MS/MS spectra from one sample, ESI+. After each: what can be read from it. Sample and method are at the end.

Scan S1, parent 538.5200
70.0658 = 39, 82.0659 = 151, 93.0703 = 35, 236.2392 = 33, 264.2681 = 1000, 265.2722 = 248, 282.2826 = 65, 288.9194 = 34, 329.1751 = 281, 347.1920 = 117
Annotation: Candidate ion formulas, none certain: C34H68NO3+ (44% of fragment height). If right, neutral C34H67NO3, [M+H]+. Under C34H68NO3+: assigned ions: 264.2681 C18H34N+, 82.0659 C5H8N+. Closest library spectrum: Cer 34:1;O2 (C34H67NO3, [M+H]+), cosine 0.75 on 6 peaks; too weak to name it. Observed at 182 s.

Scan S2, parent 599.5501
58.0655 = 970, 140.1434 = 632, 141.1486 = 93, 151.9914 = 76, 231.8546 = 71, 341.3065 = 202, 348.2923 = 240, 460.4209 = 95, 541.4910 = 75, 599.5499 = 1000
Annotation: Tentative composition C35H67N8+. Estimated probability 0.70. Observed at 182 s.
Assigned peaks: 599.5499 precursor; 341.3065 C24H39N+•; 140.1434 C9H18N+; 58.0655 C3H8N+
Candidates for C35H66N8 [M+H]+, with the chance of each: CC(C)(C)CC(C)(C)Nc1nc2nc(n1)N(C1CC(C)(C)NC(C)(C)C1)CCCCCCN2C1CC(C)(C)NC(C)(C)C1 (16%); Cc1nc(NC2CCCCC2)nc(N(CCCCCCN(C)C2CC(C)(C)NC(C)(C)C2)C2CC(C)(C)NC(C)(C)C2)n1 (10%); not listed (74%)

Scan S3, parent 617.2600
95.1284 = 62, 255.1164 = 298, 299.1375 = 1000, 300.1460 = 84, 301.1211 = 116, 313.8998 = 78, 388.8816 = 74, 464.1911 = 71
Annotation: C33H37N4O8+; most likely C33H36N4O8 as [M+H]+. No structure assigned. Estimated probability 0.72. Observed at 183 s.
Assigned peaks: 301.1211 C21H17O2+; 299.1375 C17H19N2O3+; 255.1164 C20H15+
Candidates for C33H36N4O8 [M+H]+, with the chance of each: C=CC1=C(C)C(=Cc2[nH]c(Cc3[nH]c(C=C4NC(=O)C(C)C4=CC(=O)O)c(C)c3CCC(=O)O)c(CCC(=O)O)c2C)NC1=O (in silico) (8%); C=CC1=C(C)C(=O)NC1=Cc1[nH]c(Cc2[nH]c(C=C3NC(=O)C(CC(=O)O)=C3C)c(C)c2CCC(=O)O)c(CCC(=O)O)c1C (in silico) (3%); CC(=O)c1c(O)[nH]c(C=C2N=C(CC3=NC(=Cc4[nH]c(O)c(C(C)=O)c4C)C(C)=C3CCC(=O)O)C(CCC(=O)O)=C2C)c1C (3%); not listed (86%)

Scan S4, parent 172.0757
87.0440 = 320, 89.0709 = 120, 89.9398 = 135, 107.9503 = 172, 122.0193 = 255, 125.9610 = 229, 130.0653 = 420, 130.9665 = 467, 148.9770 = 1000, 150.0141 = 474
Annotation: Ion formula C11H10NO+; adduct and structure open. Much of the strong signal is not assigned to this ion. Observed at 185 s.

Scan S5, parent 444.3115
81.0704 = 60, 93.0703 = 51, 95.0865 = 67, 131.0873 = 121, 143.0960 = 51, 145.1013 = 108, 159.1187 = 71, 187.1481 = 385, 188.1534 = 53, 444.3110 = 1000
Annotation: By mass alone: 145.1013 C11H13+, 93.0703 C7H9+, 81.0704 C6H9+. Observed at 186 s.

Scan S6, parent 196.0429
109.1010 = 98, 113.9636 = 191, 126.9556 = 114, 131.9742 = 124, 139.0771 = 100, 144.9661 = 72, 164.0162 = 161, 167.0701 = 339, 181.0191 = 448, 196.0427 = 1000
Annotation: Tentative composition C9H10NO2S+. The call may need more than this one scan. Observed at 187 s.

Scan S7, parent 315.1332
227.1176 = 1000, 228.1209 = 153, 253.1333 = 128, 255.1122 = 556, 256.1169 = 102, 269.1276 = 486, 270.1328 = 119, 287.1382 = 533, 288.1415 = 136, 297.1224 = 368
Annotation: C17H19N2O4+; most likely C17H18N2O4 as [M+H]+. No structure assigned. Estimated probability 0.80. Observed at 188 s.
Assigned peaks: 297.1224 C17H17N2O3+ loss of H2O; 287.1382 C16H19N2O3+ loss of CO; 269.1276 C16H17N2O2+ loss of CH2O2; 255.1122 C15H15N2O2+ loss of C2H4O2; 253.1333 C16H17N2O+ loss of CH2O3; 227.1176 C14H15N2O+ loss of C3H4O3
Candidates for C17H18N2O4 [M+H]+, with the chance of each: C=CC1=C(C)C(=O)NC1=Cc1[nH]c(C=O)c(CCC(=O)O)c1C (27%); C=CC1=C(C)C(=Cc2[nH]c(C=O)c(CCC(=O)O)c2C)NC1=O (6%); not listed (67%)

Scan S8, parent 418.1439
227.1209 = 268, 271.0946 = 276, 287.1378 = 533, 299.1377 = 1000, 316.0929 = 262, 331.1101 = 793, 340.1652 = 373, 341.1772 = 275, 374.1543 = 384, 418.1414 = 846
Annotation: Mass differences fit CO2 to 374.1543. Observed at 189 s.

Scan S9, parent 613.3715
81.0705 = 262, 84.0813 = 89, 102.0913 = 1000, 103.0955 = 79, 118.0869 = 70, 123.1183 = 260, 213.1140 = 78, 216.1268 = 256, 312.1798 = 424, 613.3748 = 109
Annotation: By mass alone: 118.0869 C5H12NO2+, 84.0813 C5H10N+, 81.0705 C6H9+. Observed at 189 s.

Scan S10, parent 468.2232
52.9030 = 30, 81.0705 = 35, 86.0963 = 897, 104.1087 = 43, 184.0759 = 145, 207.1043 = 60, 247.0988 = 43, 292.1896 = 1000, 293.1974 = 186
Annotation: Tentative composition C23H34NO9+. A better scan would help confirm this. Estimated probability 0.61. Observed at 190 s.
Assigned peaks: 293.1974 C14H29O6+; 292.1896 C17H26NO3+; 184.0759 C12H10NO+; 86.0963 C5H12N+
Candidates for C23H33NO9 [M+H]+, with the chance of each: COc1cc(CCCCC(=O)N2CCCCC2)ccc1OC1OC(C(=O)O)C(O)C(O)C1O (in silico) (11%); not listed (89%)

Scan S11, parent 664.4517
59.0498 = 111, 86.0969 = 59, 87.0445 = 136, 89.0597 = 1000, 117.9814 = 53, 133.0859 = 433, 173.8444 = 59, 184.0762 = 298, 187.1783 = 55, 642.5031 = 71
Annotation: Tentative composition C30H66NO14+. Likely class: Organooxygen compounds. Estimated probability 0.83. Observed at 191 s.
Assigned peaks: 184.0762 C12H10NO+; 133.0859 C6H13O3+; 89.0597 C4H9O2+; 87.0445 C4H7O2+; 59.0498 C3H7O+

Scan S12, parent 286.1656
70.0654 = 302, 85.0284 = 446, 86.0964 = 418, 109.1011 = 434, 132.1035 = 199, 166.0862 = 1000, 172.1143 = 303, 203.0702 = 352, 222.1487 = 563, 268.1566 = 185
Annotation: Tentative composition C14H24NO5+. Estimated probability 0.55. Observed at 192 s.
Assigned peaks: 222.1487 C13H20NO2+ loss of CH2O2 + H2O; 166.0862 C9H12NO2+; 109.1011 C8H13+; 86.0964 C5H12N+; 85.0284 C4H5O2+; 70.0654 C4H8N+

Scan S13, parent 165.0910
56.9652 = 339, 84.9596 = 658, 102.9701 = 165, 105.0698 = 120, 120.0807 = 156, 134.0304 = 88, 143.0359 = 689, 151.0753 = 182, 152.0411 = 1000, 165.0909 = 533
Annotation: Mass differences fit C2H4O2 to 105.0698. By mass alone: 120.0807 C8H10N+, 105.0698 C8H9+. Often a marker: 120.0807 (phenylalanine immonium); isomers are possible. Observed at 193 s.

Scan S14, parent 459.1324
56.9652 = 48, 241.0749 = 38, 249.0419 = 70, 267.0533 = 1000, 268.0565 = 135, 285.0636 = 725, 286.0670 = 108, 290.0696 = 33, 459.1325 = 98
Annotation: Candidate ion formulas, none certain: C21H23N4O6S+ (95% of fragment height). Observed at 194 s.

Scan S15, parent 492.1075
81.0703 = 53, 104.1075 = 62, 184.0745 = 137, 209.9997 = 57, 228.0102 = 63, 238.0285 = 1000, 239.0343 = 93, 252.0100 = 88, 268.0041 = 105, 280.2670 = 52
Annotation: By mass alone: 104.1075 C5H14NO+, 81.0703 C6H9+. Observed at 194 s.

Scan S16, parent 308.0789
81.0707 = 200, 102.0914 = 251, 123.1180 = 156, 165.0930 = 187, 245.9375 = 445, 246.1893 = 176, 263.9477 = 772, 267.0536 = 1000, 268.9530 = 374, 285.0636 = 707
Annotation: By mass alone: 81.0707 C6H9+. Observed at 195 s.

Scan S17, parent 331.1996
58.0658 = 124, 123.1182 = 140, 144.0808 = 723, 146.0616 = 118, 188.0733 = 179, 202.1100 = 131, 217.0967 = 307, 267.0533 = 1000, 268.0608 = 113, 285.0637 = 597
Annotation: By mass alone: 58.0658 C3H8N+. Observed at 195 s.

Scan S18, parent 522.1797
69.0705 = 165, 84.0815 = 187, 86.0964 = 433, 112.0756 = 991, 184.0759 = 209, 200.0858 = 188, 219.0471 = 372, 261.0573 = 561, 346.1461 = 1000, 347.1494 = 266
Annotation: Mass differences fit C6H8O6 to 346.1461. Candidate ion formulas, none certain: C25H32NO9S+ (97% of fragment height). Under C25H32NO9S+: fragments: 346.1461 C19H24NO3S+, 261.0573 C14H13O3S+, 219.0471 C12H11O2S+, 184.0759 C12H10NO+, 112.0756 C6H10NO+, 86.0964 C5H12N+, 84.0815 C5H10N+, 69.0705 C5H9+. Observed at 197 s.

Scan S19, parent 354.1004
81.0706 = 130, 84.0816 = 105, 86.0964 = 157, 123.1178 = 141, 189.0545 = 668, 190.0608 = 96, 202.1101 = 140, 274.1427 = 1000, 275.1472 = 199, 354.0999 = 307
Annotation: C16H20NO6S+; most likely C16H19NO6S as [M+H]+. No structure assigned. A better scan would help confirm this. Estimated probability 0.90. Observed at 199 s.
Assigned peaks: 354.0999 precursor; 274.1427 C16H20NO3+ loss of SO3; 189.0545 C11H9O3+; 86.0964 C5H12N+; 84.0816 C5H10N+; 81.0706 C6H9+
Candidates for C16H19NO6S [M+H]+, with the chance of each: O=C(C=CC=Cc1ccc(OS(=O)(=O)O)c(O)c1)N1CCCCC1 (in silico) (5%); O=C(C=CC=Cc1ccc(O)c(OS(=O)(=O)O)c1)N1CCCCC1 (in silico) (5%); not listed (90%)

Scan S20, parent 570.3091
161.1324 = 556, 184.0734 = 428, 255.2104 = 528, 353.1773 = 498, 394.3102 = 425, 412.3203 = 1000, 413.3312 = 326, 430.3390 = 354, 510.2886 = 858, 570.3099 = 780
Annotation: Mass differences fit C2H4O2 to 510.2886. By mass alone: 161.1324 C12H17+. Observed at 199 s.

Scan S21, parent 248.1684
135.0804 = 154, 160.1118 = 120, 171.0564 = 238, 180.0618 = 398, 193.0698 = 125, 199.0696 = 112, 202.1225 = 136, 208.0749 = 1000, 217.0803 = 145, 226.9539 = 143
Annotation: Not annotated. Observed at 200 s.

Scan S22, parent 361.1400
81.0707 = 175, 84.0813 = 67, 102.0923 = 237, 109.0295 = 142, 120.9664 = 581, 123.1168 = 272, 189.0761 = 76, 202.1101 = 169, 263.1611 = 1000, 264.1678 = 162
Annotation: C14H27NaO7P+; most likely C14H27O7P as [M+Na]+. No structure assigned. Estimated probability 0.76. Observed at 203 s.
Assigned peaks: 263.1611 C14H24NaO3+ loss of H3PO4; 123.1168 C9H15+; 81.0707 C6H9+

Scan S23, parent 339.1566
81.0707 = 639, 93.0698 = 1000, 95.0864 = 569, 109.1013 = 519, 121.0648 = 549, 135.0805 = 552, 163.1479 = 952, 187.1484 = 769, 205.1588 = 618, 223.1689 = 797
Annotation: C14H28O7P+; most likely C14H27O7P as [M+H]+. No structure assigned. Another ion of the same compound would help confirm this. Estimated probability 0.72. Observed at 204 s.
Assigned peaks: 163.1479 C12H19+; 135.0805 C9H11O+; 121.0648 C8H9O+; 109.1013 C8H13+; 95.0864 C7H11+; 93.0698 C7H9+; 81.0707 C6H9+

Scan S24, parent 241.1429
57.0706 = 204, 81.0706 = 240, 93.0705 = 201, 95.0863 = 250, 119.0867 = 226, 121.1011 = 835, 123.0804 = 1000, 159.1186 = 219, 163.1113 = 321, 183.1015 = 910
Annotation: C13H21O4+; most likely C13H20O4 as [M+H]+. No structure assigned. Estimated probability 0.78. Observed at 206 s.
Assigned peaks: 183.1015 C10H15O3+ loss of C3H6O; 163.1113 C11H15O+ loss of C2H6O3; 123.0804 C8H11O+; 121.1011 C9H13+; 95.0863 C7H11+; 93.0705 C7H9+; 81.0706 C6H9+; 57.0706 C4H9+

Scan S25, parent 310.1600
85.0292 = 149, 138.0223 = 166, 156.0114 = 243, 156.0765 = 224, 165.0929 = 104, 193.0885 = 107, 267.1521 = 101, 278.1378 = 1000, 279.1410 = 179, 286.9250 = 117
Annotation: By mass alone: 156.0765 C6H10N3O2+, 85.0292 C4H5O2+. Observed at 206 s.

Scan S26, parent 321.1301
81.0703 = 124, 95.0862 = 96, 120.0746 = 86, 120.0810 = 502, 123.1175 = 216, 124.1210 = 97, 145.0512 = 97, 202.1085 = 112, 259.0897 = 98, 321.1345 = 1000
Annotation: By mass alone: 123.1175 C9H15+, 120.0810 C8H10N+, 95.0862 C7H11+, 81.0703 C6H9+. Often a marker: 120.0810 (phenylalanine immonium); isomers are possible. Observed at 207 s.

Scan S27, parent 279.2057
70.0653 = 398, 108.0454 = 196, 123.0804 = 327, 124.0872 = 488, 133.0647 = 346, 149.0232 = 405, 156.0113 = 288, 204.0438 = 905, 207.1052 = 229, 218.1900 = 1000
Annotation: By mass alone: 70.0653 C4H8N+. Often a marker: 70.0653 (proline immonium); isomers are possible. Observed at 209 s.

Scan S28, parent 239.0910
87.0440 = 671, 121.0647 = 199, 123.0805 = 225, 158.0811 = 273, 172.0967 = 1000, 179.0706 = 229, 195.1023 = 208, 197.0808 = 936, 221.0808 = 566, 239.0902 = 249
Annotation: C12H15O5+; most likely C12H14O5 as [M+H]+. No structure assigned. Estimated probability 0.88. Observed at 209 s.
Assigned peaks: 239.0902 precursor; 221.0808 C12H13O4+ loss of H2O; 197.0808 C10H13O4+ loss of C2H2O; 195.1023 C11H15O3+ loss of CO2; 179.0706 C10H11O3+ loss of C2H4O2; 123.0805 C8H11O+; 121.0647 C8H9O+; 87.0440 C4H7O2+

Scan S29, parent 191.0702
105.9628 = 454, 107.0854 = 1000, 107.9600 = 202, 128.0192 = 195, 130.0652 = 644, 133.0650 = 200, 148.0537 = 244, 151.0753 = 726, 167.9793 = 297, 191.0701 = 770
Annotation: Ion formula C11H11O3+; adduct and structure open. Observed at 210 s.

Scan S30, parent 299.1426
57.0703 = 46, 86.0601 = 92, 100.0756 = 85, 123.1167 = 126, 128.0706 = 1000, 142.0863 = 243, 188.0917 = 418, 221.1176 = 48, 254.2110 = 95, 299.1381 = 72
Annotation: By mass alone: 123.1167 C9H15+, 86.0601 C4H8NO+. Observed at 211 s.

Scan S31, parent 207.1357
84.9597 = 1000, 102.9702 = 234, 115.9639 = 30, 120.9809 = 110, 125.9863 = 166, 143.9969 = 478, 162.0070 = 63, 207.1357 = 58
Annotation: Tentative composition C11H20NaO2+. Another ion of the same compound would help confirm this. Much of the strong signal is not assigned to this ion. Observed at 213 s.

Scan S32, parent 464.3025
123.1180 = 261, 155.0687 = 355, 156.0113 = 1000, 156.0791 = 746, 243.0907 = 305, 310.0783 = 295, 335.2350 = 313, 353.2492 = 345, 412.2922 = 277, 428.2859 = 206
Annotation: Tentative composition C26H42NO6+. A better scan would help confirm this. Observed at 214 s.

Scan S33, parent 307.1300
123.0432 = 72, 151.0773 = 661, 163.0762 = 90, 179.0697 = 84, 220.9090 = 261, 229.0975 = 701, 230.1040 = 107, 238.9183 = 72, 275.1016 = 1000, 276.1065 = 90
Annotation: C15H19N2O5+; most likely C15H18N2O5 as [M+H]+. No structure assigned. A better scan would help confirm this. Estimated probability 0.79. Observed at 214 s.
Assigned peaks: 275.1016 C14H15N2O4+ loss of CH4O; 230.1040 C13H14N2O2+•; 229.0975 C13H13N2O2+ loss of C2H6O3; 179.0697 C10H11O3+; 163.0762 C10H11O2+; 123.0432 C7H7O2+

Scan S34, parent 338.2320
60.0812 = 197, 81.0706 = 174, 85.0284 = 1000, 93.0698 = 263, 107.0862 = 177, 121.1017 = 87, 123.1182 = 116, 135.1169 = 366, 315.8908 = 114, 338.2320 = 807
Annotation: C19H32NO4+; most likely C19H31NO4 as [M+H]+. No structure assigned. Estimated probability 0.76. Observed at 214 s.
Assigned peaks: 338.2320 precursor; 135.1169 C10H15+; 121.1017 C9H13+; 107.0862 C8H11+; 93.0698 C7H9+; 85.0284 C4H5O2+; 81.0706 C6H9+; 60.0812 C3H10N+

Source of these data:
Organism or sample type: Homo sapiens
Mass spectrometer: Q Exactive
Preparation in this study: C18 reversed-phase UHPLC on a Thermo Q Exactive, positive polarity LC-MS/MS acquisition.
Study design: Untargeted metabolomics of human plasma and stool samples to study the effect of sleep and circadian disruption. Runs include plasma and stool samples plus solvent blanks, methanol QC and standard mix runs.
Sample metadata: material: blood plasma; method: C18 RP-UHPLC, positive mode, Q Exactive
Data set: ONR HumanStudy
Accession: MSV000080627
